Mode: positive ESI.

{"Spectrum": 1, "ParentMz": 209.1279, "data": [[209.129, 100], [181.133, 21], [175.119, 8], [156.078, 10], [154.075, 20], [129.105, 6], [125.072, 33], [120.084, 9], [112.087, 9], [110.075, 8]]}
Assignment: Ion formula probably C11H17N2O2+. tR 92 s.

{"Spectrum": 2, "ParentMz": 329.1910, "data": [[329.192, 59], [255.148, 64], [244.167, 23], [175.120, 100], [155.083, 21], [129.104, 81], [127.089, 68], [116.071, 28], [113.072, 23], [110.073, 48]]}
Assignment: Small ions: 116.071 C5H10NO2+, 113.072 C5H9N2O+. No formula scored well. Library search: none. tR 94 s.

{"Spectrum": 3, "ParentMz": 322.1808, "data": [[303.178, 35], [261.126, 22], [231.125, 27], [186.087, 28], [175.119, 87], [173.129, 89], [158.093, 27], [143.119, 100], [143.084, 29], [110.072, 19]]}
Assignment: No formula scored well. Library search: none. tR 115 s.

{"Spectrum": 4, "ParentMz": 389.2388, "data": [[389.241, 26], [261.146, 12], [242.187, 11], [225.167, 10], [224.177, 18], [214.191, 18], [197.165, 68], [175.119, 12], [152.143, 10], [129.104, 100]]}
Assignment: [M+H]+ of C17H32N4O6; a weak lead is Lys-Ile-Glu, CCC(C)C(NC(=O)C(N)CCCCN)C(=O)NC(CCC(=O)O)C(=O)O or something close to it. tR 71 s.
Possible structures for C17H32N4O6 [M+H]+ (probability): Lys-Leu-Glu, CC(C)CC(NC(=O)C(N)CCCCN)C(=O)NC(CCC(=O)O)C(=O)O, p=0.08 | Lys-Ile-Glu, CCC(C)C(NC(=O)C(N)CCCCN)C(=O)NC(CCC(=O)O)C(=O)O, p=0.06 | something else, p=0.86
Peak formulas, by exact mass: 389.241 C17H33N4O6+ (precursor) | 261.146 C11H21N2O5+ | 242.187 C12H24N3O2+ | 224.177 C12H22N3O+ | 175.119 C6H15N4O2+ | 129.104 C6H13N2O+

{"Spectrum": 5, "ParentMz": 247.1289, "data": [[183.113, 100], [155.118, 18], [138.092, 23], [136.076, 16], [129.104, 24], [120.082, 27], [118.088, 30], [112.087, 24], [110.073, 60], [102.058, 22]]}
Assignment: C10H19N2O5+; most likely C10H18N2O5 as [M+H]+. No structure assigned. tR 96 s.
Possible structures for C10H18N2O5 [M+H]+ (probability): H-glu-val-oh, CC(C)C(NC(=O)C(N)CCC(=O)O)C(=O)O, p=0.19 | gamma-glutamylvaline, CC(C)C(NC(=O)CCC(N)C(=O)O)C(=O)O, p=0.03 | something else, p=0.78
Peak formulas, by exact mass: 155.118 C8H15N2O+ loss of C2H4O4 | 138.092 C8H12NO+ | 136.076 C8H10NO+ | 129.104 C6H13N2O+ | 120.082 C8H10N+ | 118.088 C5H12NO2+

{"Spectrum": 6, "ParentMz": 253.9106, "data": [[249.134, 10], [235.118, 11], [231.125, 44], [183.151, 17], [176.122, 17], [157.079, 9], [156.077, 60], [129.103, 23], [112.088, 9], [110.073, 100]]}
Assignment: No formula scored well. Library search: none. tR 52 s.

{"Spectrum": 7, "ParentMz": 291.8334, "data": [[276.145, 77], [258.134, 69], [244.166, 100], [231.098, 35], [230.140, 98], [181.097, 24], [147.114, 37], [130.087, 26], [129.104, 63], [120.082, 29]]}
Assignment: No formula scored well. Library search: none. tR 110 s.

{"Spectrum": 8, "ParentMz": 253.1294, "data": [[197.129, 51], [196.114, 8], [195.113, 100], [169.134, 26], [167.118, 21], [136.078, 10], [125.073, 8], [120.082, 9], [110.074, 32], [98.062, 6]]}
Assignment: Ion formula probably C11H17N4O3+. tR 106 s.

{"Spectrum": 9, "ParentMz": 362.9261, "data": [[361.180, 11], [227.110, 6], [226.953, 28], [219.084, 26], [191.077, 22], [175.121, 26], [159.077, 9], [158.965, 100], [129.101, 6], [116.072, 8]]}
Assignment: Probably not a sample metabolite as such: salt cluster ion, C5HO6F6Na4+. This scan alone may not settle the call. tR 57 s.

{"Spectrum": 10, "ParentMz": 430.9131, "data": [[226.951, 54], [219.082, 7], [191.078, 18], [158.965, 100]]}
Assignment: Probably not a sample metabolite as such: salt cluster ion, C6O6F9Na4+. tR 55 s.

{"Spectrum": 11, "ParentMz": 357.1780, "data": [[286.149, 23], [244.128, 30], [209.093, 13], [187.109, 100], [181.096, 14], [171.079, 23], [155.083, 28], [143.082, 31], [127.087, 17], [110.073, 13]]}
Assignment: Small ions: 143.082 C6H11N2O2+. No formula scored well. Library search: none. tR 94 s.

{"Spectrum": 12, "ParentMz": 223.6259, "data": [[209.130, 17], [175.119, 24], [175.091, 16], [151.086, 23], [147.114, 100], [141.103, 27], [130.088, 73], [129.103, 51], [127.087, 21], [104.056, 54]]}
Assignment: No formula scored well. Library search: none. tR 65 s.

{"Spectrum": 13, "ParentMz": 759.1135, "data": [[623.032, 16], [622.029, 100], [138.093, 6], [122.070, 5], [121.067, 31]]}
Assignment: Small ions: 138.093 C8H12NO+, 121.067 C8H9O+. No formula scored well. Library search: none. tR 93 s.

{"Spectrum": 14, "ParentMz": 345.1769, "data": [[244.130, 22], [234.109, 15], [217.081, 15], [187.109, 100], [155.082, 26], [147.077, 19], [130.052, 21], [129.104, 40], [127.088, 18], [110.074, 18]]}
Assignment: Ion formula probably C14H25N4O6+. This scan alone may not settle the call. tR 94 s.
Peak formulas, by exact mass: 244.130 C10H18N3O4+ | 234.109 C8H16N3O5+ | 187.109 C8H15N2O3+ | 155.082 C7H11N2O2+ | 147.077 C5H11N2O3+ | 130.052 C5H8NO3+ | 129.104 C6H13N2O+ | 127.088 C6H11N2O+

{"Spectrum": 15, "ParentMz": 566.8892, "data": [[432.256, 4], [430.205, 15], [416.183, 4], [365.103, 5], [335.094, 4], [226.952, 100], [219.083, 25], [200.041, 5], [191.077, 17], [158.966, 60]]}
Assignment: Reads as inorganic or metal-containing ion. This scan alone may not settle the call. tR 57 s.

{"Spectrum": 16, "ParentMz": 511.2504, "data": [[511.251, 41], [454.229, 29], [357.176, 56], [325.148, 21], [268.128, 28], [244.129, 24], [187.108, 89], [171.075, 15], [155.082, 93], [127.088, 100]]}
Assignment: [M+H]+ of C22H34N6O8; a weak lead is CC(NC(=O)C1CCCN1C(=O)CNC(=O)C1CC(O)CN1C(=O)C1CCCN1C(=O)CN)C(=O)O or something close to it. tR 107 s.
Possible structures for C22H34N6O8 [M+H]+ (probability): CC(NC(=O)C1CCCN1C(=O)CNC(=O)C1CC(O)CN1C(=O)C1CCCN1C(=O)CN)C(=O)O, p=0.57 | something else, p=0.43
Peak formulas, by exact mass: 511.251 C22H35N6O8+ (precursor) | 357.176 C10H25N6O8+ | 325.148 C9H21N6O7+ | 268.128 C7H18N5O6+ | 155.082 C7H11N2O2+ | 127.088 C6H11N2O+

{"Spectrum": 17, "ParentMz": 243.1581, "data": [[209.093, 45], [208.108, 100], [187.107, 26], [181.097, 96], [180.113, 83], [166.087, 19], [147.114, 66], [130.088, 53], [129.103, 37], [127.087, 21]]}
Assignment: No formula scored well. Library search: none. tR 68 s.

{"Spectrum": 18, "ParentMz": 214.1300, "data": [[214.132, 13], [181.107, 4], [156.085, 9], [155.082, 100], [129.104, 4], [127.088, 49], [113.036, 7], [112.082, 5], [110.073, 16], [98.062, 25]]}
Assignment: Ion formula probably C8H16N5O2+. This spectrum alone may not be enough to confirm it. tR 60 s.
Possible structures for C8H15N5O2 [M+H]+ (probability): 2-[3-[(2S)-3,6-dioxopiperazin-2-yl]propyl]guanidine, NC(N)=NCCCC1NC(=O)CNC1=O, p=0.21 | something else, p=0.79
Peak formulas, by exact mass: 214.132 C8H16N5O2+ (precursor) | 155.082 C7H11N2O2+ loss of CH5N3 | 127.088 C6H11N2O+ loss of C2H5N3O | 110.073 C5H8N3+

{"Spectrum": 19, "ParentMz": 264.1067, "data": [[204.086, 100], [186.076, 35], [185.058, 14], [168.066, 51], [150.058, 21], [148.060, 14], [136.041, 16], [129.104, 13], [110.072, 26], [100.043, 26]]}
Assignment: Composition C10H18NO7+; not identified further. This scan alone may not settle the call. tR 86 s.

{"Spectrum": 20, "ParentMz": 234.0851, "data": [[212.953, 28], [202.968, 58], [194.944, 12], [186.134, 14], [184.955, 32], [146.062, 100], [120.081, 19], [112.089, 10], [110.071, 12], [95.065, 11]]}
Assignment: Composition C9H13N3NaO3+; not identified further. Another ion of the same compound would help confirm this. Much of the strong signal is not assigned to this ion. tR 117 s.

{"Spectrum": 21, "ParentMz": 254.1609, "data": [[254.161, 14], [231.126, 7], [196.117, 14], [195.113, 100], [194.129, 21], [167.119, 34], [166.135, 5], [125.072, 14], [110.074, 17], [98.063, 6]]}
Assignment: [M+H]+ of C11H19N5O2; a weak lead is Verpacamide A, NC(N)=NCCCC1NC(=O)C2CCCN2C1=O or something close to it. tR 78 s.
Possible structures for C11H19N5O2 [M+H]+ (probability): Verpacamide A, NC(N)=NCCCC1NC(=O)C2CCCN2C1=O, p=0.65 | something else, p=0.35
Peak formulas, by exact mass: 254.161 C11H20N5O2+ (precursor) | 195.113 C10H15N2O2+ loss of CH5N3 | 167.119 C9H15N2O+ loss of C2H5N3O | 166.135 C9H16N3+ loss of C2H4N2O2 | 125.072 C6H9N2O+

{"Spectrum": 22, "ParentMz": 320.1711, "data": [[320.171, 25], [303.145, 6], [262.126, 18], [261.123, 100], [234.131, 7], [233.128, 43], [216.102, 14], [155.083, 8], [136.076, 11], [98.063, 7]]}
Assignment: [M+H]+ of C15H21N5O3; a weak lead is N=C(N)NCCCC1NC(=O)C(Cc2ccc(O)cc2)NC1=O or something close to it. tR 105 s.
Possible structures for C15H21N5O3 [M+H]+ (probability): N=C(N)NCCCC1NC(=O)C(Cc2ccc(O)cc2)NC1=O, p=0.66 | something else, p=0.34
Peak formulas, by exact mass: 320.171 C15H22N5O3+ (precursor) | 261.123 C12H15N5O2+• | 233.128 C11H15N5O+• | 155.083 C7H11N2O2+ | 136.076 C8H10NO+

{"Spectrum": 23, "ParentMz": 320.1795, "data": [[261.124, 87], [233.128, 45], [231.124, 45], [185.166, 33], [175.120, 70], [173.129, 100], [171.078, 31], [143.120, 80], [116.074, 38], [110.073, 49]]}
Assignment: No formula scored well. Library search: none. tR 118 s.

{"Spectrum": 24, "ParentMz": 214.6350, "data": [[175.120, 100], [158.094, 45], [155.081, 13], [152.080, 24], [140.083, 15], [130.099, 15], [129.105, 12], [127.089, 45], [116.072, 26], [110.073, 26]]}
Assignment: No formula scored well. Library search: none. tR 92 s.

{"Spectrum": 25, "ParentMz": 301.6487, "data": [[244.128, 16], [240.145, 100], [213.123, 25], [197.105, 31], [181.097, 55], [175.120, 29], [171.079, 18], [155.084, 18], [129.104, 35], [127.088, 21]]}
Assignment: No formula scored well. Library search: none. tR 61 s.

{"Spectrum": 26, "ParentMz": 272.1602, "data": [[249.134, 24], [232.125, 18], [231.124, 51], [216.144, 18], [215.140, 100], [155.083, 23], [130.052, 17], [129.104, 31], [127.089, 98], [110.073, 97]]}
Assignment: C12H22N3O4+; most likely C12H21N3O4 as [M+H]+. No structure assigned. tR 118 s.
Possible structures for C12H21N3O4 [M+H]+ (probability): Gly-Pro-Val, CC(C)C(NC(=O)C1CCCN1C(=O)CN)C(=O)O, p=0.29 | something else, p=0.71
Peak formulas, by exact mass: 215.140 C10H19N2O3+ loss of C2H3NO | 155.083 C7H11N2O2+ | 129.104 C6H13N2O+

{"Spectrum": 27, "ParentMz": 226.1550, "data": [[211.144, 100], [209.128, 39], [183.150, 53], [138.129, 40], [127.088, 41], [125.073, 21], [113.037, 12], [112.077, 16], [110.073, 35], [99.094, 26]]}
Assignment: Ion formula probably C11H20N3O2+. tR 96 s.

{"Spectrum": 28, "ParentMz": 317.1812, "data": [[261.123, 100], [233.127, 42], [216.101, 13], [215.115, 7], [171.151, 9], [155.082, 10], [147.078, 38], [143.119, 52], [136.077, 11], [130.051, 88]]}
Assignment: C13H25N4O5+; most likely C13H24N4O5 as [M+H]+. No structure assigned. tR 107 s.
Peak formulas, by exact mass: 215.115 C8H15N4O3+ | 171.151 C9H19N2O+ | 155.082 C7H11N2O2+ | 147.078 C5H11N2O3+ | 143.119 C7H15N2O+ | 136.077 C8H10NO+ | 130.051 C5H8NO3+

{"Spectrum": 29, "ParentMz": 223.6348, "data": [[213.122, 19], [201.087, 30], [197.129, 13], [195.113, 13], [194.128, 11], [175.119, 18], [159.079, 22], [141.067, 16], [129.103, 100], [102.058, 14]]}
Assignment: No formula scored well. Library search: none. tR 60 s.

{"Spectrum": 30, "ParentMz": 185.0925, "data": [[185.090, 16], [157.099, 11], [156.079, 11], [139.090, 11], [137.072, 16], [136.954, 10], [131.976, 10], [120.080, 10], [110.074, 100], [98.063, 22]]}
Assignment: C8H13N2O3+; most likely C8H12N2O3 as [M+H]+. No structure assigned. This scan alone may not settle the call. tR 113 s.
Peak formulas, by exact mass: 157.099 C7H13N2O2+ loss of CO | 137.072 C7H9N2O+ loss of CH4O2

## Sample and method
Source: Cutibacterium acnes
Mass spectrometer: maXis
Treatment: monoculture
Material: culture supernatant XAD16 extract
Strain: KPA171202
Medium: BHI liquid medium
Setting: anaerobic culture
Method: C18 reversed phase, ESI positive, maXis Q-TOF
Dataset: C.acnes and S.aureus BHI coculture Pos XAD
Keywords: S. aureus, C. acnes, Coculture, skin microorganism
